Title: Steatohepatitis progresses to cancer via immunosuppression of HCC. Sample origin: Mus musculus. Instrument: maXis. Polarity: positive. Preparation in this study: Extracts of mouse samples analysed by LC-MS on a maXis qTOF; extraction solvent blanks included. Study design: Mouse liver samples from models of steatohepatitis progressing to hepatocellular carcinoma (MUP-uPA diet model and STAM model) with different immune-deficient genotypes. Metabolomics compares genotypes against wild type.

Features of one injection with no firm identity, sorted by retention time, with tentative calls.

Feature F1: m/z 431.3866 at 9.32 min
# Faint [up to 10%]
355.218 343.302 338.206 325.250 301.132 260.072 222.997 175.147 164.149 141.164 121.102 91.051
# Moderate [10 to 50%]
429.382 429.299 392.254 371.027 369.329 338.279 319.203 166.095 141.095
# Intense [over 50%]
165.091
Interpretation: Small ions: 141.164 C10H21+, 121.102 C9H13+. Candidate ion formulas, none certain: C29H51O2+ (30% of fragment height).

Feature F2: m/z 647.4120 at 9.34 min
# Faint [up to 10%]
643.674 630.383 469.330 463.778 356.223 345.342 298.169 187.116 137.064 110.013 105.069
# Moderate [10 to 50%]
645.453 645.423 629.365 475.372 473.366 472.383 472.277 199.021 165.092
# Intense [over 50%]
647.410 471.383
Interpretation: Mass differences fit NH3 to 630.383, C6H8O6 to 471.383.

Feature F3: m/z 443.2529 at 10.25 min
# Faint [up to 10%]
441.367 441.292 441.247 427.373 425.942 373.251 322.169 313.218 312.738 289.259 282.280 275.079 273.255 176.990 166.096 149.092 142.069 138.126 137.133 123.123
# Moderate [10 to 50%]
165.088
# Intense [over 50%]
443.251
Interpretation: Small ions: 137.133 C10H17+.

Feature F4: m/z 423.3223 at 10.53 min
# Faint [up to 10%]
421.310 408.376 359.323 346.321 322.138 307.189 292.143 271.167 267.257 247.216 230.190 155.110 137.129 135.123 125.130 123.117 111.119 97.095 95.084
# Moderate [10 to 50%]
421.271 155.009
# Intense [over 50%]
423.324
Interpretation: Composition C27H44NaO2+; not identified further. Another ion of the same compound would help confirm this.

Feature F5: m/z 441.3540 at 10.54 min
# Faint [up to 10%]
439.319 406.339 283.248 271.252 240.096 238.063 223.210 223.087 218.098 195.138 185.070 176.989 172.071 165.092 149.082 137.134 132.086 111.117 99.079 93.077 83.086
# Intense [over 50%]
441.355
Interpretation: Small ions: 137.134 C10H17+, 111.117 C8H15+, 83.086 C6H11+.

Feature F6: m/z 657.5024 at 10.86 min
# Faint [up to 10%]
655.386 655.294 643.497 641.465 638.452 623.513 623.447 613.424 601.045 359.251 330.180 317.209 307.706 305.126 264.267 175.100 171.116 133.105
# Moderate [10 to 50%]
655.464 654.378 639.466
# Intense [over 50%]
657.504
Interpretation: Tentative composition C39H70NaO6+. Another ion of the same compound would help confirm this.

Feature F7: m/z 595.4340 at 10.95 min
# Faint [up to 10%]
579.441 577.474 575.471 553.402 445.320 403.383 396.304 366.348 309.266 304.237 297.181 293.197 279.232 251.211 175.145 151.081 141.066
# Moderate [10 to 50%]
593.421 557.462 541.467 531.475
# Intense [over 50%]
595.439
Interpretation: Tentative composition C33H64NaO5S+. Another ion of the same compound would help confirm this.

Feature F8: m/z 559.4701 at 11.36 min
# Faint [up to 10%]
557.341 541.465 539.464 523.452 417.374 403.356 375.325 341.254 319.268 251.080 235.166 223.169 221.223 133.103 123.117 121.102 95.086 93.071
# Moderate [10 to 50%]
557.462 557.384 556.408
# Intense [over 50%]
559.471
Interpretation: Tentative composition C36H63O4+. A better scan would help confirm this.

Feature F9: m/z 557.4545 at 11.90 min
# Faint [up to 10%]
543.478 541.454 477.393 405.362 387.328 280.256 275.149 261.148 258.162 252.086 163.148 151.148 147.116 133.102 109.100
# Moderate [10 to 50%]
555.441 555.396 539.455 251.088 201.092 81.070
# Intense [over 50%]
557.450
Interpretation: Tentative composition C36H61O4+. A better scan would help confirm this.

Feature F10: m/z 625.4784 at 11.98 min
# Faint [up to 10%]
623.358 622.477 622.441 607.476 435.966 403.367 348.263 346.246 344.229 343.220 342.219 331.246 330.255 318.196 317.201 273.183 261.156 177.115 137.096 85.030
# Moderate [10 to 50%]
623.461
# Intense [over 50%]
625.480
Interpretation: Tentative composition C40H65O5+. A better scan would help confirm this.

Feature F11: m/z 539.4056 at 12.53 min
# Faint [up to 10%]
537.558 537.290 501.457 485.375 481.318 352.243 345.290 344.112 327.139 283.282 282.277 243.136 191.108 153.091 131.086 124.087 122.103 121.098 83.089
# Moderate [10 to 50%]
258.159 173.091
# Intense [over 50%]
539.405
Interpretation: Mass differences fit 3 H2O to 485.375. Small ions: 131.086 C10H11+.

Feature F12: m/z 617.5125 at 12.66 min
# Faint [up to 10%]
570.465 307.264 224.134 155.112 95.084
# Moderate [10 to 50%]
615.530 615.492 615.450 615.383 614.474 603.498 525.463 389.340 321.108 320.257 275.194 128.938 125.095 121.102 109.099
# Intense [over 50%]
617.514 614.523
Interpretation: Tentative composition C39H69O5+. A better scan would help confirm this.

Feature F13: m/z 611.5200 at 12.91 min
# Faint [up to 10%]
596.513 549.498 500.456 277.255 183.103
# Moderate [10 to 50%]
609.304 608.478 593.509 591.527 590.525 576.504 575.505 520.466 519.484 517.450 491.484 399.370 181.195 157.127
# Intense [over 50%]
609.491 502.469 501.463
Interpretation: Mass differences fit H2O to 593.509.

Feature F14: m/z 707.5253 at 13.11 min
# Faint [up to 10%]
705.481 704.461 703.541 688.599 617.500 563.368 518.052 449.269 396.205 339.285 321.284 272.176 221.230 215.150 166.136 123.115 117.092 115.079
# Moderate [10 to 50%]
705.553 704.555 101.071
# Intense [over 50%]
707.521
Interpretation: Small ions: 117.092 C6H13O2+, 101.071 C4H9N2O+.

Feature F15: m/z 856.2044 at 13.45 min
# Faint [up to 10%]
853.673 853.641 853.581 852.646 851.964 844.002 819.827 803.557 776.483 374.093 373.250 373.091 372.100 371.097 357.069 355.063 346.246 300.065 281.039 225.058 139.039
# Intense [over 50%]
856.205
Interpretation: Tentative composition C42H40NaO18+. What was isolated is the M+1 isotope of that ion.
